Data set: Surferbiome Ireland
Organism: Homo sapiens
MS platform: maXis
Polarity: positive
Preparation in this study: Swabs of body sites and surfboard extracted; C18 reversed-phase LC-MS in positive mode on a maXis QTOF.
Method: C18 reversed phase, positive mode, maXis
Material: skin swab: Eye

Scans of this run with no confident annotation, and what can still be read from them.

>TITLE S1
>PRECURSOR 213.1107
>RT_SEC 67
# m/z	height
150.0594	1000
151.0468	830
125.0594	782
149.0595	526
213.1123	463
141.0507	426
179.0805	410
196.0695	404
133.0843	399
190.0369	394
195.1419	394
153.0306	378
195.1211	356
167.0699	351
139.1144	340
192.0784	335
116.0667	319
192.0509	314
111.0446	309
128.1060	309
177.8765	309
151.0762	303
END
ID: By mass alone: 111.0446 C6H7O2+. No formula scored well. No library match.

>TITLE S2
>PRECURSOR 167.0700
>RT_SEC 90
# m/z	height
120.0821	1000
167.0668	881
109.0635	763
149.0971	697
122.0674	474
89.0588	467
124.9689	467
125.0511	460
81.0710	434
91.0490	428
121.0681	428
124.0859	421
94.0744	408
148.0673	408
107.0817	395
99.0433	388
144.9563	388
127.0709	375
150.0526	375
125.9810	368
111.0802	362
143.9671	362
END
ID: By mass alone: 89.0588 C4H9O2+. No formula scored well. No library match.

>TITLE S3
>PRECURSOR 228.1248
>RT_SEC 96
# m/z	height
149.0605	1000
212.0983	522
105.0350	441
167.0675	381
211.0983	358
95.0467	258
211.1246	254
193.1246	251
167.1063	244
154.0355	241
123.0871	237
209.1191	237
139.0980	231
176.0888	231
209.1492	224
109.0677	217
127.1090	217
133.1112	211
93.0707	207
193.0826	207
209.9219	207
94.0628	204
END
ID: Composition C11H18NO4+; not identified further. A better scan would help confirm this. Some main peaks are unassigned, so the spectrum may be mixed.

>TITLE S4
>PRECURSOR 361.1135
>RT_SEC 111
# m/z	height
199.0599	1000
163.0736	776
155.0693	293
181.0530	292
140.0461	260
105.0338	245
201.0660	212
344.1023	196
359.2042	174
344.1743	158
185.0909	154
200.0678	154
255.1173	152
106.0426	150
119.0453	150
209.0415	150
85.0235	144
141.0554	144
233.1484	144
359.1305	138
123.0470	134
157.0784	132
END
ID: Best ion formula, uncertain: C15H21O10+. Some main peaks are unassigned, so the spectrum may be mixed.

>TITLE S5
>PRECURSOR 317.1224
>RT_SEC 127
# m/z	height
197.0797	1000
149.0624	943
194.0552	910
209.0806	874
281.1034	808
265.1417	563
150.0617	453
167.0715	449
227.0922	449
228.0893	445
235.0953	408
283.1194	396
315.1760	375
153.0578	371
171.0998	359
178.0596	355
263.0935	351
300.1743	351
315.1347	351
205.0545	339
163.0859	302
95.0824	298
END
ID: Best ion formula, uncertain: C14H21O8+. The call may need more than this one scan. Some main peaks are unassigned, so the spectrum may be mixed.

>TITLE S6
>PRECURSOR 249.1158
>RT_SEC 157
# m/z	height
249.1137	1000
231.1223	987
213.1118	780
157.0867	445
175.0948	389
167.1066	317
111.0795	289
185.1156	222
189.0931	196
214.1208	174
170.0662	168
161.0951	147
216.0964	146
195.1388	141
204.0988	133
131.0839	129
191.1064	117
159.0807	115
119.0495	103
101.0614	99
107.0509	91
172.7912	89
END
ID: Precursor loses C2H4O2 to 189.0931. By mass alone: 157.0867 C8H13O3+. No formula scored well. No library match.

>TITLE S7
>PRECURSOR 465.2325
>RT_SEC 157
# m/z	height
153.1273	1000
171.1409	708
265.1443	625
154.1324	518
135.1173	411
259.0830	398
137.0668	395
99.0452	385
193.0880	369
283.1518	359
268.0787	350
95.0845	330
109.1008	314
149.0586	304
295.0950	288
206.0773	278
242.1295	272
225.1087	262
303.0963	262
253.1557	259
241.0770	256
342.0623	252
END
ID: By mass alone: 135.1173 C10H15+, 109.1008 C8H13+. No formula scored well. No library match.

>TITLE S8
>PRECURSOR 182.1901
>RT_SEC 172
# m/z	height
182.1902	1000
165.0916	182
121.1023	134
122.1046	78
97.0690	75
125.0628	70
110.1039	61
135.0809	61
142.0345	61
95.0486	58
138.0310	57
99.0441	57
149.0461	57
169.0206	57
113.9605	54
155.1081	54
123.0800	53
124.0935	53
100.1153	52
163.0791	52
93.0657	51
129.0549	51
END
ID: Best ion formula, uncertain: C12H24N+. A better scan would help confirm this.

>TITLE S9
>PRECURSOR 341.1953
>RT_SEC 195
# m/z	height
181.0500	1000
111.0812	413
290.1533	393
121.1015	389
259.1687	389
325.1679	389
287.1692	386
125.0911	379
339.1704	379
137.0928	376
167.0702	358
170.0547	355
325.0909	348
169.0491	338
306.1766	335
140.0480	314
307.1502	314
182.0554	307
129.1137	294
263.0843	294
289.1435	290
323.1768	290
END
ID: By mass alone: 121.1015 C9H13+, 111.0812 C7H11O+. No formula scored well. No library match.

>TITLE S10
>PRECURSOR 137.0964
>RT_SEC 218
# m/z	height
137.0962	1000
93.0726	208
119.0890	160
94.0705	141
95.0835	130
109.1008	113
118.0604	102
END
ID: Best ion formula, uncertain: C9H13O+. A better scan would help confirm this.

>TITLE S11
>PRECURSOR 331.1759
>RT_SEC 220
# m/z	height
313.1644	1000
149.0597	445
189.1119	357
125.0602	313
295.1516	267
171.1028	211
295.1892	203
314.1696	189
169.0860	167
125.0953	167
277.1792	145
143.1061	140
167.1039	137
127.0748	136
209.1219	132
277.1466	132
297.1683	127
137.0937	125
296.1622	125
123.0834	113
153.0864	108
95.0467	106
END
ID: Precursor loses H2O to 313.1644. Ranked ion formulas (unconfirmed): C16H27O7+, score 0.90. Top candidate: [M+H]+ of C16H26O7. Under C16H27O7+: peaks explained: 313.1644 C16H25O6+, 189.1119 C9H17O4+, 169.0860 C9H13O3+, 149.0597 C9H9O2+, 143.1061 C8H15O2+, 127.0748 C7H11O2+, 125.0953 C8H13O+, 125.0602 C7H9O2+. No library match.

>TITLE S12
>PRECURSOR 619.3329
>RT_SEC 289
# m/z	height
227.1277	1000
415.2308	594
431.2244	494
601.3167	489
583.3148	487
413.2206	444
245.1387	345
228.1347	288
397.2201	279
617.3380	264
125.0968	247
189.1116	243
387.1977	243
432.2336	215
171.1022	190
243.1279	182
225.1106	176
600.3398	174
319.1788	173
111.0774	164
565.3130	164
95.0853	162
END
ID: By mass alone: 171.1022 C9H15O3+, 125.0968 C8H13O+, 95.0853 C7H11+. No formula scored well. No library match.

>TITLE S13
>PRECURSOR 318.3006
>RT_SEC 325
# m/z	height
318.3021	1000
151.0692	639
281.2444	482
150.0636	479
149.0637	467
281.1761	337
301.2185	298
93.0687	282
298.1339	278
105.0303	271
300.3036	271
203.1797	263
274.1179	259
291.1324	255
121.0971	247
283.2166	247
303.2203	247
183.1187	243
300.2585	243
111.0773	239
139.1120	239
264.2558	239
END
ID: Best ion formula, uncertain: C18H40NO3+. Some main peaks are unassigned, so the spectrum may be mixed.

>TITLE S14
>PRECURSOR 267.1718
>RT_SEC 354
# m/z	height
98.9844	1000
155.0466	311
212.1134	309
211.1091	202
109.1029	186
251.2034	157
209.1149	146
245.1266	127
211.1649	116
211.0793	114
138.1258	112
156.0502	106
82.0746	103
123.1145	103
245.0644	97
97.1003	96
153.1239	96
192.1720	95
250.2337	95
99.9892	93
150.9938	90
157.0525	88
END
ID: Tentatively Tributyl phosphate, CCCCOP(=O)(OCCCC)OCCCC (C12H27O4P, [M+H]+).

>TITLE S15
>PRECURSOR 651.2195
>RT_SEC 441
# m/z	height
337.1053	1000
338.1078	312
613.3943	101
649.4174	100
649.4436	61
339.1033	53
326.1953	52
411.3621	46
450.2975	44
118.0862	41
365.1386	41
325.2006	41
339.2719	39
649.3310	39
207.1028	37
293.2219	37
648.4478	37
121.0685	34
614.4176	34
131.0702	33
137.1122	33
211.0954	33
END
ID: Best ion formula, uncertain: C36H36NaO10+. A better scan would help confirm this.
Peaks:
  365.1386 C22H21O5+

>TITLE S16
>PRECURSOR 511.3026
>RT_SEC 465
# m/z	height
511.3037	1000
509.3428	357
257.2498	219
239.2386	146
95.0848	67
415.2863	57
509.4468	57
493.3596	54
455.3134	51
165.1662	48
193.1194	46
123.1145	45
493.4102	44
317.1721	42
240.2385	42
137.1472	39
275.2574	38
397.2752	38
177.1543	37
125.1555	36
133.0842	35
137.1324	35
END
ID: By mass alone: 137.1324 C10H17+, 95.0848 C7H11+. No formula scored well. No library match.

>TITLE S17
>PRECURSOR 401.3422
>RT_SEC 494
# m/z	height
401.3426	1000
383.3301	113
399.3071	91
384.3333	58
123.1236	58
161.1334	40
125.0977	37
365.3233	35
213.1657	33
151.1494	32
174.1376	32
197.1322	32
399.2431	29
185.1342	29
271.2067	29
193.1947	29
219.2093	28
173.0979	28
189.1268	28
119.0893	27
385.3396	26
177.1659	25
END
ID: Best ion formula, uncertain: C27H45O2+. A better scan would help confirm this.

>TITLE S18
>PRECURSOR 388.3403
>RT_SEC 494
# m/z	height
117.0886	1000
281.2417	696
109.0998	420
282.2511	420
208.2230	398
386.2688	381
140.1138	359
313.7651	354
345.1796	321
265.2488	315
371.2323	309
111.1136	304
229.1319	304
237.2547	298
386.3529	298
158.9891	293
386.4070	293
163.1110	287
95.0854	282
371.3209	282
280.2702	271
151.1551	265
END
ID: By mass alone: 95.0854 C7H11+. No formula scored well. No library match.

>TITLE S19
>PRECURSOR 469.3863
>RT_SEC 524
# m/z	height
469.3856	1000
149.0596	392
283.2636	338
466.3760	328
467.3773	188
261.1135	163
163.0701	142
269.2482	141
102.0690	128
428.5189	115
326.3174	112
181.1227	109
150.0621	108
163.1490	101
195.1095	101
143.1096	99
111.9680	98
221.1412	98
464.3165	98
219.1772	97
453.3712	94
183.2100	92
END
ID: Best ion formula, uncertain: C26H54NaO5+. Another ion of the same compound would help confirm this.

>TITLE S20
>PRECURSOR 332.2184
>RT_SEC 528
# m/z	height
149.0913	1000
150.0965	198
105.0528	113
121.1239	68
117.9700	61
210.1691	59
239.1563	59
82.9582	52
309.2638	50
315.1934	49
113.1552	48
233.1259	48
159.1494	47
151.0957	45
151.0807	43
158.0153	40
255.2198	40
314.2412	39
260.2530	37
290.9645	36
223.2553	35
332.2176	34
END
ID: Ranked ion formulas (unconfirmed): C15H30N3O5+, score 0.65. Top candidate: [M+H]+ of C15H29N3O5. Under C15H30N3O5+: fragment formulas: 315.1934 C15H27N2O5+, 159.1494 C8H19N2O+, 151.0957 C6H15O4+, 149.0913 C5H13N2O3+. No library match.
